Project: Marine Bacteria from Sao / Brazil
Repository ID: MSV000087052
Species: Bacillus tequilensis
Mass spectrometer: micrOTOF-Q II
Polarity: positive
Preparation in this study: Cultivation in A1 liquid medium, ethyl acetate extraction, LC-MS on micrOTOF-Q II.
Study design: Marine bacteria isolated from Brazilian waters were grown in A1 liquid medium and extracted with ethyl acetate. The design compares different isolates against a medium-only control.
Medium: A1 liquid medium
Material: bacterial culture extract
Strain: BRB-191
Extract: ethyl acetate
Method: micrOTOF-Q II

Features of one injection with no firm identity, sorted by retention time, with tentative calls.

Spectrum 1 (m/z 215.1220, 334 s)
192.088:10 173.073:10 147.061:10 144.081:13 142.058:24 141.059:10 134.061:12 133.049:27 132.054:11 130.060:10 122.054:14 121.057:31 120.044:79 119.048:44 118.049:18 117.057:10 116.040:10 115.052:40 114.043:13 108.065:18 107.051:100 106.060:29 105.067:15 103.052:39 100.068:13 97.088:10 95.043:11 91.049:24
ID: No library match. No formula scored well. Mass differences fit C3H6 to 173.073.

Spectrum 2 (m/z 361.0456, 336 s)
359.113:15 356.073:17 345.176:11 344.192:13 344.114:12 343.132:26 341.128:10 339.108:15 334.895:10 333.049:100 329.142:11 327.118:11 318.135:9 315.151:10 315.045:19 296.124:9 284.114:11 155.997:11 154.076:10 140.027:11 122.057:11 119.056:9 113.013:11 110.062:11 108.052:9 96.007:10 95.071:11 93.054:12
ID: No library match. No formula scored well. Mass differences fit CO to 333.049. Low-mass fragments fit 93.054 C3H9O3+.

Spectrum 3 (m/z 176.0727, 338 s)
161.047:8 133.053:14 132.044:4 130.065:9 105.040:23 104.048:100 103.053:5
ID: Likely formula C10H9NO2 ([M+H]+, ion C10H10NO2+).
Peaks:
103.053 C8H7+ (C2H3NO2 lost)
104.048 C7H6N+ (C3H4O2 lost)
130.065 C9H8N+ (CH2O2 lost)
132.044 C8H6NO+ (C2H4O lost)

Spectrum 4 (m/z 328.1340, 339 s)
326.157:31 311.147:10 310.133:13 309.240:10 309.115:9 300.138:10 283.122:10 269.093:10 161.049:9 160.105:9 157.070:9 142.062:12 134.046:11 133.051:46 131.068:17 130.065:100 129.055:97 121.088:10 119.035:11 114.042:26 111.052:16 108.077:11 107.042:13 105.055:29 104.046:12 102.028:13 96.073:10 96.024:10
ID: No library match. No formula scored well. Mass differences fit CO to 300.138.

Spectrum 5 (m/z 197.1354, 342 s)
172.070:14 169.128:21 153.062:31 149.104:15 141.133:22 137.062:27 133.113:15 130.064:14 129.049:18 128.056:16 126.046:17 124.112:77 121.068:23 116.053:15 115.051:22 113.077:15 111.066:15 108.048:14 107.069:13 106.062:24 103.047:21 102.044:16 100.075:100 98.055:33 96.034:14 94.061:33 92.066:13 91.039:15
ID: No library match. No formula scored well. Low-mass fragments fit 107.069 C4H11O3+.

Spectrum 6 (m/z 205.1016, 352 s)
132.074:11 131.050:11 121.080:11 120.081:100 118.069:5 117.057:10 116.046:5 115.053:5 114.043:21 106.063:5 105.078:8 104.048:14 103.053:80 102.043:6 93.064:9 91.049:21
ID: The ion at 103.053 would be the monomer if this is a proton-bound dimer. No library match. Candidate ion formulas, none certain: C8H17N2O2S+ 0.13.

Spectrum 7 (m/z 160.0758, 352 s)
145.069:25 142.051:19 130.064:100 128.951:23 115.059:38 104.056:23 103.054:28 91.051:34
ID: Likely formula C10H9NO ([M+H]+, ion C10H10NO+). Some main peaks are unassigned, so the spectrum may be mixed.

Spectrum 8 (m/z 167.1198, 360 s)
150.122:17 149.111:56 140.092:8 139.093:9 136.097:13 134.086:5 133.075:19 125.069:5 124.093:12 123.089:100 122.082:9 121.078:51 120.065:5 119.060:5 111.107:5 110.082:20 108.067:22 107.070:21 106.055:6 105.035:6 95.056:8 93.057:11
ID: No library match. No formula scored well. Mass differences fit C2H6O to 121.078.

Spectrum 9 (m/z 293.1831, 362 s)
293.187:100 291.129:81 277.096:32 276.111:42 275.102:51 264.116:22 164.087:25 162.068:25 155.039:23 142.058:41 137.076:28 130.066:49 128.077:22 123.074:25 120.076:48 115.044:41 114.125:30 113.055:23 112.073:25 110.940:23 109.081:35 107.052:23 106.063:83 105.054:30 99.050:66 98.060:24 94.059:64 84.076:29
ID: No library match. No formula scored well. Low-mass fragments fit 105.054 C4H9O3+.

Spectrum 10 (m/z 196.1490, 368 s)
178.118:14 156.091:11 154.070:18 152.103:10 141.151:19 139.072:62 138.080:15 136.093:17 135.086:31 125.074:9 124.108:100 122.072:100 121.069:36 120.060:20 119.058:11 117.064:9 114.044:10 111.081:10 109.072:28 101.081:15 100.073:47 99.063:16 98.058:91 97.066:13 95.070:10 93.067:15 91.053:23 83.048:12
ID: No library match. No formula scored well.

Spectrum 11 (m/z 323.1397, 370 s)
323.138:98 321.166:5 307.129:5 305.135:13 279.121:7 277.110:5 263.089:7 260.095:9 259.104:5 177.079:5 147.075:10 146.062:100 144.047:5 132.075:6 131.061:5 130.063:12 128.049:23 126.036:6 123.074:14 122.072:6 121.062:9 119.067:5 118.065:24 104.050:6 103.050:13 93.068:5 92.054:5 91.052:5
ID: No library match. No formula scored well. Low-mass fragments fit 118.065 C8H8N+, 104.050 C7H6N+.

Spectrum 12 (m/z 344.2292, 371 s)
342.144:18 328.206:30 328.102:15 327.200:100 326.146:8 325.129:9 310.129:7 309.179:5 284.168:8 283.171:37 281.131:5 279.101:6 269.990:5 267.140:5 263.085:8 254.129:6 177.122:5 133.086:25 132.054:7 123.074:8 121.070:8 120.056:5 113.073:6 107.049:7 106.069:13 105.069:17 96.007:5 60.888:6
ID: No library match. Candidate ion formulas, none certain: C18H34NO3S+ 0.10. Mass differences fit NH3 to 327.200.

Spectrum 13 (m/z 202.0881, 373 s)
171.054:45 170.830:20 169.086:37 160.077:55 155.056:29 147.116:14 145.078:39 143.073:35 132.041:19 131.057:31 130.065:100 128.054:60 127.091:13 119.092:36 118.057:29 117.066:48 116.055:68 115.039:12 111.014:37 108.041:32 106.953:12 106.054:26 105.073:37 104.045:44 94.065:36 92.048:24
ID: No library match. No formula scored well. Mass differences fit C2H2O to 160.077. Low-mass fragments fit 130.065 C9H8N+, 94.065 C6H8N+.

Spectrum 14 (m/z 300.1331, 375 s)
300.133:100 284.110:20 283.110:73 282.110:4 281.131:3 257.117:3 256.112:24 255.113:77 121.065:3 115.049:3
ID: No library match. Candidate ion formulas, none certain: C11H23N3NaO3S+ 0.28.

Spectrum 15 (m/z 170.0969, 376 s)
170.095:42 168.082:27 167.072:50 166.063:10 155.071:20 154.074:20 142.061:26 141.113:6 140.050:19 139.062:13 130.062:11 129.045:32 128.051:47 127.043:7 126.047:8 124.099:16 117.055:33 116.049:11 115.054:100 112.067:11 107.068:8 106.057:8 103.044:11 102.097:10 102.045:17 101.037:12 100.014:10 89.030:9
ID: Tentative composition C12H12N+.

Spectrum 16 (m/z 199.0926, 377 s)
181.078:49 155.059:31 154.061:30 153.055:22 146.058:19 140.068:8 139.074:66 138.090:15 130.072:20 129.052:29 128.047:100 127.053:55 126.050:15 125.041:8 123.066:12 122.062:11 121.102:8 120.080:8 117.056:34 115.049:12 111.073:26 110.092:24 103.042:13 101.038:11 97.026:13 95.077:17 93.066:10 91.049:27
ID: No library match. No formula scored well. Low-mass fragments fit 121.102 C9H13+.

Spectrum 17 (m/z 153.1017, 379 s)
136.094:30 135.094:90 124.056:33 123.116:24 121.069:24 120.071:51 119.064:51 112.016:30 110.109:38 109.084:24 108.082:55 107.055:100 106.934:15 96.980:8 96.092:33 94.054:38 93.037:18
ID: Likely formula C8H12N2O ([M+H]+, ion C8H13N2O+). Some main peaks are unassigned, so the spectrum may be mixed.

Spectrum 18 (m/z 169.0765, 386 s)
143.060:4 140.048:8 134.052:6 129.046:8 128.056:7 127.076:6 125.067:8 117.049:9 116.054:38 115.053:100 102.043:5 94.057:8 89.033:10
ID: Likely formula C11H8N2 ([M+H]+, ion C11H9N2+).
Peaks:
115.053 C9H7+ (C2H2N2 lost)
129.046 C8H5N2+ (C3H4 lost)
140.048 C10H6N+ (CH3N lost)
143.060 C9H7N2+ (C2H2 lost)
Possible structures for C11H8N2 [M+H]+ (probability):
Norharman, c1ccc2c(c1)[nH]c1cnccc12, p=0.06
Carboline, c1ccc2c(c1)[nH]c1ncccc12, p=0.05
none of these, p=0.89

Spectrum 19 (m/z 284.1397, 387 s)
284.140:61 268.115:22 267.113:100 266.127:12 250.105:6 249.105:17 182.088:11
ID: Likely metal adduct ion.
